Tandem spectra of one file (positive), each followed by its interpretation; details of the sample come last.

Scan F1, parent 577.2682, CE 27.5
55.0552, 13 = C4H7+ | 67.0551, 29 = C5H7+ | 79.0550, 43 = C6H7+ | 81.0706, 33 = C6H9+ | 91.0548, 38 = C7H7+ | 93.0705, 53 = C7H9+ | 95.0861, 22 = C7H11+ | 105.0704, 43 = C8H9+ | 107.0860, 31 = C8H11+ | 119.0859, 36 = C9H11+ |
121.1015, 24 = C9H13+ | 131.0857, 16 = C10H11+ | 133.1014, 32 = C10H13+ | 135.1170, 28 = C10H15+ | 145.1013, 15 = C11H13+ | 147.1169, 37 = C11H15+ | 149.1327, 16 = C11H17+ | 159.1171, 15 = C12H15+ | 161.1326, 22 = C12H17+ | 241.1952, 27 = C18H25+ |
259.2059, 72 = C18H27O+ | 351.2532, 100 = C21H35O4+
Call: Tentatively the lipid SQMG 18:4 (C27H44O11S, [M+H]+).

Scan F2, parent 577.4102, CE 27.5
55.0552, 40 = C4H7+ | 67.0551, 79 = C5H7+ | 69.0707, 27 = C5H9+ | 79.0550, 54 = C6H7+ | 81.0342, 22 = C5H5O+ | 81.0706, 100 = C6H9+ | 91.0549, 46 = C7H7+ | 93.0705, 63 = C7H9+ | 95.0860, 53 = C7H11+ | 105.0704, 52 = C8H9+ |
107.0860, 38 = C8H11+ | 109.1017, 34 = C8H13+ | 119.0861, 34 = C9H11+ | 121.1015, 29 = C9H13+ | 131.0856, 30 = C10H11+ | 133.1014, 30 = C10H13+ | 145.1013, 29 = C11H13+ | 147.1173, 21 = C11H15+ | 267.1586, 24 | 335.2596, 23 = C21H35O3+ |
527.3737, 71 = C33H51O5+ loss of CH6O2 | 545.3829, 55
Call: C34H57O7+; most likely C34H56O7 as [M+H]+. No structure assigned.

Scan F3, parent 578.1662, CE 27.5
57.0344, 3 | 71.0500, 14 = C4H7O+ | 81.0707, 3 | 85.0291, 15 = C4H5O2+ | 95.0861, 4 | 129.0547, 3 | 137.0234, 6 = C7H5O3+ | 165.0186, 3 | 189.0550, 2 | 214.1804, 2 |
245.0448, 4 | 299.0543, 3 | 315.0498, 100 = C16H11O7+ | 432.1050, 27 = C21H20O10+•
Call: Tentative composition C30H28NO11+.

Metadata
Study organism: Calystegia hederacea
Acquired on: Q Exactive
Project: Reference metabolome of Calystegia hederacea, several tissues, redundant spectra removed
